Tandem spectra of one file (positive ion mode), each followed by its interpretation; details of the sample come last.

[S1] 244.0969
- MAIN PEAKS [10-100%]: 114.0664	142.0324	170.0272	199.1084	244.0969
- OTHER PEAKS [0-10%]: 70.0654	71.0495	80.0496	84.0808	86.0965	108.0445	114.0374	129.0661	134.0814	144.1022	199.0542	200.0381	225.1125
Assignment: Best ion formula, uncertain: C14H14NO3+. A better scan would help confirm this. RT 1.1 min.

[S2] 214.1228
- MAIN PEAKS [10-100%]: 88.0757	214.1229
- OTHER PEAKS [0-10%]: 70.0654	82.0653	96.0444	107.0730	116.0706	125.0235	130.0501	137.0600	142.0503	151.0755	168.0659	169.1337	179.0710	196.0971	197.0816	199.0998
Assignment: Likely formula C14H15NO ([M+H]+, ion C14H16NO+). RT 1.1 min.

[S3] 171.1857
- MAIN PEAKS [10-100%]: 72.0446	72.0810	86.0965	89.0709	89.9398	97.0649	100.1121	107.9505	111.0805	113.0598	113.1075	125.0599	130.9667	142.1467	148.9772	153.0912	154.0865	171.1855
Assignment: Likely formula C10H22N2 ([M+H]+, ion C10H23N2+). Much of the strong signal is not assigned to this ion. RT 1.2 min.

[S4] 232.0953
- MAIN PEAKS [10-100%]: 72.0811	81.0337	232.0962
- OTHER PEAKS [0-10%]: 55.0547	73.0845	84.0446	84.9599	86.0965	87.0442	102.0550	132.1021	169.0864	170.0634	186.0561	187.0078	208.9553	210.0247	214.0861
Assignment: Small ions: 86.0965 C5H12N+, 81.0337 C5H5O+, 72.0811 C4H10N+. RT 1.2 min.

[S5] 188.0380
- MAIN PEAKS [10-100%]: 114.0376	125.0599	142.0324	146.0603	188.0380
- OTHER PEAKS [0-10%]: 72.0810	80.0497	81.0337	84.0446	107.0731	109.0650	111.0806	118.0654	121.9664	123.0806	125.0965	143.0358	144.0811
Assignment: [M+H]+ of C7H9NO3S; best candidate, uncertain: O=C(O)C1CSC2CCC(=O)N21. (p = 0.56). RT 1.2 min.
Ranked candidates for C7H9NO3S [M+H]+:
O=C(O)C1CSC2CCC(=O)N21 56%
not listed 44%
Annotated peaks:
72.0810 = C4H10N+ loss of C3O3S
80.0497 = C5H6N+ loss of C2H4O3S
84.0446 = C4H6NO+ loss of C3H4O2S
109.0650 = C7H9O+ loss of HNO2S
114.0376 = C5H8NS+ loss of C2H2O3
125.0599 = C7H9O2+ loss of HNOS
142.0324 = C6H8NOS+ loss of CH2O2
188.0380 = C7H10NO3S+ precursor

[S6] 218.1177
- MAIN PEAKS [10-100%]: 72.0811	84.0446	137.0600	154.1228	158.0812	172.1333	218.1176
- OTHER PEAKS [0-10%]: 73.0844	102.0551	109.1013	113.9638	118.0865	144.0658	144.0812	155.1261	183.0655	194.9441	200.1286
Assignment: Best ion formula, uncertain: C13H16NO2+. A better scan would help confirm this. RT 1.2 min.

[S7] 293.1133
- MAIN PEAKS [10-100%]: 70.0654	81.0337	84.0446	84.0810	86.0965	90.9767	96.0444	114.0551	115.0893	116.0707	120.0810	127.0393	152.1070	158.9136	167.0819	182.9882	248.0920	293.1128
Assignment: Likely formula C14H16N2O5 ([M+H]+, ion C14H17N2O5+). Likely class: Carboxylic acids and derivatives. (p = 0.85). RT 1.2 min.
Annotated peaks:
70.0654 = C4H8N+
81.0337 = C5H5O+
84.0446 = C4H6NO+
84.0810 = C5H10N+
86.0965 = C5H12N+
96.0444 = C5H6NO+ loss of C9H11NO4
114.0551 = C5H8NO2+ loss of C9H9NO3
116.0707 = C5H10NO2+ loss of C9H7NO3
120.0810 = C8H10N+ loss of C6H7NO5
127.0393 = C6H7O3+ loss of C8H10N2O2
152.1070 = C9H14NO+ loss of C5H3NO4
167.0819 = C8H11N2O2+ loss of C6H6O3
248.0920 = C13H14NO4+ loss of CH3NO
293.1128 = C14H17N2O5+ precursor

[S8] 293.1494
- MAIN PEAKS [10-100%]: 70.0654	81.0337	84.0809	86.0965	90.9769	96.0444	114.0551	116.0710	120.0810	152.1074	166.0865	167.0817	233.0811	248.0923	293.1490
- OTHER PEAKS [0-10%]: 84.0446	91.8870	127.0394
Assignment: Best ion formula, uncertain: C15H21N2O4+. A better scan would help confirm this. (p = 0.81). RT 1.2 min.
Annotated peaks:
70.0654 = C4H8N+
81.0337 = C5H5O+
84.0446 = C4H6NO+
84.0809 = C5H10N+
86.0965 = C5H12N+
96.0444 = C5H6NO+ loss of C10H15NO3
114.0551 = C5H8NO2+ loss of C10H13NO2
116.0710 = C5H10NO2+ loss of C10H11NO2
120.0810 = C8H10N+ loss of C7H11NO4
127.0394 = C6H7O3+ loss of C9H14N2O
152.1074 = C9H14NO+ loss of C6H7NO3
166.0865 = C9H12NO2+ loss of C6H9NO2
167.0817 = C8H11N2O2+ loss of C7H10O2
233.0811 = C13H13O4+ loss of C2H8N2
248.0923 = C13H14NO4+ loss of C2H7N
293.1490 = C15H21N2O4+ precursor

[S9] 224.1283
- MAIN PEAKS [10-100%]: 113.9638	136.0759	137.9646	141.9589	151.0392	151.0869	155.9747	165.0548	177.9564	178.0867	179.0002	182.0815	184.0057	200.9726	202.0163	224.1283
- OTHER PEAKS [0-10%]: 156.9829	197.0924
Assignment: Best ion formula, uncertain: C12H18NO3+. A better scan would help confirm this. (p = 0.79). RT 1.2 min.
Annotated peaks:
136.0759 = C8H10NO+ loss of C4H8O2
151.0392 = C8H7O3+ loss of C4H11N
165.0548 = C9H9O3+ loss of C3H9N
178.0867 = C10H12NO2+ loss of C2H6O
182.0815 = C9H12NO3+ loss of C3H6
224.1283 = C12H18NO3+ precursor

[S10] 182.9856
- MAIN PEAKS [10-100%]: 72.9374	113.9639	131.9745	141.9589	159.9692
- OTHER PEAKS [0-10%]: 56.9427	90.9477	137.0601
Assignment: Reads as inorganic or metal-containing ion. (p = 0.80). RT 1.2 min.

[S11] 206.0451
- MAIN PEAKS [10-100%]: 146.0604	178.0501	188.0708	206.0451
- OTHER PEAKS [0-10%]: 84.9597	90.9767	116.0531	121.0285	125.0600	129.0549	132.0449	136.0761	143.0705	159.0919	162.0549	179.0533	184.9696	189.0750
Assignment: [M+H]+ of C10H7NO4, probably xanthurenic acid, O=C(O)c1cc(O)c2cccc(O)c2n1. Likely class: Quinolines and derivatives. (p = 0.72). RT 1.2 min.
Ranked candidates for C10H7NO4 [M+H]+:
xanthurenic acid, O=C(O)c1cc(O)c2cccc(O)c2n1 72%
not listed 28%
Annotated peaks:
178.0501 = C9H8NO3+ loss of CO
206.0451 = C10H8NO4+ precursor

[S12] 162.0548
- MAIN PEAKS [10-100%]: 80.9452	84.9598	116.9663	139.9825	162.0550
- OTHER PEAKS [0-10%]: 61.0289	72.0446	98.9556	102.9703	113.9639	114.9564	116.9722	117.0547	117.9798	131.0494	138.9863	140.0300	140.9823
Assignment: Reads as magnesium adduct ion (MgC3H12N3OS+). (p = 0.56). RT 1.2 min.

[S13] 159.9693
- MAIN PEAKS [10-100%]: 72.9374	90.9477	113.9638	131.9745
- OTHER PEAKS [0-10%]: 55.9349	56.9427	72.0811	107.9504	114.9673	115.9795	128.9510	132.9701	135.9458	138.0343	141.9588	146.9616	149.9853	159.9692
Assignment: Reads as inorganic or metal-containing ion. (p = 0.80). RT 1.2 min.

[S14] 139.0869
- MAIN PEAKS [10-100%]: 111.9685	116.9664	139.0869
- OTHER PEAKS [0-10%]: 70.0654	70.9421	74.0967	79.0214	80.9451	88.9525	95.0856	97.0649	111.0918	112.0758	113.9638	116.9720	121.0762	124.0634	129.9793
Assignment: Best ion formula, uncertain: C7H11N2O+. The call may need more than this one scan. RT 1.3 min.

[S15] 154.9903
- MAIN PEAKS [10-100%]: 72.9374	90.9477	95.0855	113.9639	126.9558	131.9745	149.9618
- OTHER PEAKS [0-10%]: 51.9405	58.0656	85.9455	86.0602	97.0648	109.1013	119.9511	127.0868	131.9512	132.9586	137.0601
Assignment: Reads as inorganic or metal-containing ion. (p = 0.80). RT 1.3 min.

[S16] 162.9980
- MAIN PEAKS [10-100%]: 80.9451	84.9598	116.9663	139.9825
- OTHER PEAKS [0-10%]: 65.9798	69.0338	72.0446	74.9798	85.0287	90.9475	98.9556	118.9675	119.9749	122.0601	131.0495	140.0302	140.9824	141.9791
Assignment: Reads as inorganic or metal-containing ion. (p = 0.80). RT 1.3 min.

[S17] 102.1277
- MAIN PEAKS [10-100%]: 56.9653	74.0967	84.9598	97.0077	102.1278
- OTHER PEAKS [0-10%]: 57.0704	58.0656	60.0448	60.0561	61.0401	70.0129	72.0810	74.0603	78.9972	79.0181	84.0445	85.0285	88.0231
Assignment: Likely formula C6H15N ([M+H]+, ion C6H16N+). RT 1.3 min.

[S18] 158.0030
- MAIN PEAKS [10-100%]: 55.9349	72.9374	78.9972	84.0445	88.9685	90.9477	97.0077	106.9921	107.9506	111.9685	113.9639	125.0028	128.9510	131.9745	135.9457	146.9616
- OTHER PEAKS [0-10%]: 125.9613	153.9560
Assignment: Reads as inorganic or metal-containing ion. A better scan would help confirm this. (p = 0.78). RT 1.3 min.

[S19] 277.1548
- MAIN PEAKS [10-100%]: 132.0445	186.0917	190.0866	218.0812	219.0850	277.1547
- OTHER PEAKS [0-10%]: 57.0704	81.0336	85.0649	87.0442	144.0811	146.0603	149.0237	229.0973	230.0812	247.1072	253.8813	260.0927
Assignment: Best ion formula, uncertain: C15H21N2O3+. (p = 0.59). RT 1.3 min.
Annotated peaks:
57.0704 = C4H9+
81.0336 = C5H5O+ loss of C10H16N2O2
85.0649 = C5H9O+ loss of C10H12N2O2
87.0442 = C4H7O2+ loss of C11H14N2O
132.0445 = C8H6NO+ loss of C7H15NO2
144.0811 = C10H10N+ loss of C5H11NO3
146.0603 = C9H8NO+ loss of C6H13NO2
149.0237 = C8H5O3+ loss of C7H16N2
186.0917 = C12H12NO+ loss of C3H9NO2
190.0866 = C11H12NO2+ loss of C4H9NO
218.0812 = C12H12NO3+ loss of C3H9N
229.0973 = C13H13N2O2+ loss of C2H8O
247.1072 = C13H15N2O3+ loss of C2H6
277.1547 = C15H21N2O3+ precursor

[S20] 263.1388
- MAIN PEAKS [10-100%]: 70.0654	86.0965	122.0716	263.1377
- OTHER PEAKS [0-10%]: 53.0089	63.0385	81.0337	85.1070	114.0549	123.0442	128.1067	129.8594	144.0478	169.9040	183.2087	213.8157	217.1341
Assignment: Tentatively Prolylyphenylalanine, O=C(O)C(Cc1ccccc1)NC(=O)C1CCCN1 or a related isomer (C14H18N2O3, [M+H]+). Likely class: Carboxylic acids and derivatives. (p = 0.69). RT 1.3 min.
Ranked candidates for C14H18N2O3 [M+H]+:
Prolylyphenylalanine, O=C(O)C(Cc1ccccc1)NC(=O)C1CCCN1 69%
not listed 31%
Annotated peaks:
70.0654 = C4H8N+ loss of C10H11NO3
86.0965 = C5H12N+ loss of C9H7NO3
263.1377 = C14H19N2O3+ precursor

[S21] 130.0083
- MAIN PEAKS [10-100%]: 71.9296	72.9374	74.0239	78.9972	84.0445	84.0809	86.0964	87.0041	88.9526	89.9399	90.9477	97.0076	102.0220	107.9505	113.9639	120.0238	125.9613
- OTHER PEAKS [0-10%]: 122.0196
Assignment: Unassigned. RT 1.3 min.

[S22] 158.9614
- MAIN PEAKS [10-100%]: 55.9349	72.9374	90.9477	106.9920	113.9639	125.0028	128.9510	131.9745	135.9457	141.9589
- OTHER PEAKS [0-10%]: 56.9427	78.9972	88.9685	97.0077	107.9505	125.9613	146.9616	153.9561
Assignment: Reads as inorganic or metal-containing ion. (p = 0.80). RT 1.3 min.

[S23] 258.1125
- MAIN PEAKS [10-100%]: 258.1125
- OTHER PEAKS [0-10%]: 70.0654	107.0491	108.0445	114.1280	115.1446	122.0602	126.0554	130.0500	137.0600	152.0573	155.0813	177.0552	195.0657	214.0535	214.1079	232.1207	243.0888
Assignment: Likely formula C15H15NO3 ([M+H]+, ion C15H16NO3+). (p = 0.77). RT 1.4 min.
Annotated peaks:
70.0654 = C4H8N+ loss of C11H8O3
107.0491 = C7H7O+ loss of C8H9NO2
108.0445 = C6H6NO+ loss of C9H10O2
122.0602 = C7H8NO+ loss of C8H8O2
126.0554 = C6H8NO2+ loss of C9H8O
130.0500 = C5H8NO3+ loss of C10H8
137.0600 = C8H9O2+ loss of C7H7NO
177.0552 = C10H9O3+ loss of C5H7N
243.0888 = C14H13NO3+•
258.1125 = C15H16NO3+ precursor

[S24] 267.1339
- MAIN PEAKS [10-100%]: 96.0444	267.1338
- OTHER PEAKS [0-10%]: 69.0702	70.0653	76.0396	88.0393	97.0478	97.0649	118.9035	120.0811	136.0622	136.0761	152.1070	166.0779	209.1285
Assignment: Likely formula C13H18N2O4 ([M+H]+, ion C13H19N2O4+). Likely class: Carboxylic acids and derivatives. (p = 0.78). RT 1.4 min.
Annotated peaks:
69.0702 = C5H9+ loss of C8H10N2O4
70.0653 = C4H8N+ loss of C9H11NO4
76.0396 = C2H6NO2+ loss of C11H13NO2
88.0393 = C3H6NO2+ loss of C10H13NO2
96.0444 = C5H6NO+ loss of C8H13NO3
97.0649 = C6H9O+ loss of C7H10N2O3
120.0811 = C8H10N+ loss of C5H9NO4
136.0761 = C8H10NO+ loss of C5H9NO3
152.1070 = C9H14NO+ loss of C4H5NO3
209.1285 = C11H17N2O2+ loss of C2H2O2
267.1338 = C13H19N2O4+ precursor

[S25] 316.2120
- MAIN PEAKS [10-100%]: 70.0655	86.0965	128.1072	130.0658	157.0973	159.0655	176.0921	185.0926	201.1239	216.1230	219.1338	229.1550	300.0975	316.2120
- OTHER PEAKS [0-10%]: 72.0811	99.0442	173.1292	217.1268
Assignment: Best ion formula, uncertain: C16H30NO5+. (p = 0.72). RT 1.4 min.
Ranked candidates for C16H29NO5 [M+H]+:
COC(=O)CCC(=O)OCCN1C(C)(C)CC(O)CC1(C)C 32%
C=C(CC(=O)OC)OOCCN1C(C)(C)CC(O)CC1(C)C 18%
COC(=O)CCC(=O)OCCN1C(C)(C)CCC(O)C1(C)C 3%
CC1(C)CC(O)CC(C)(C)N1CCOC(=O)CCCC(=O)O (in silico) 3%
not listed 44%
Annotated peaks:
70.0655 = C4H8N+
72.0811 = C4H10N+
86.0965 = C5H12N+
99.0442 = C5H7O2+
128.1072 = C7H14NO+ loss of C9H16O4
130.0658 = C9H8N+ loss of C7H22O5
159.0655 = C7H11O4+ loss of C9H19NO
176.0921 = C7H14NO4+ loss of C9H16O
216.1230 = C10H18NO4+ loss of C6H12O
316.2120 = C16H30NO5+ precursor

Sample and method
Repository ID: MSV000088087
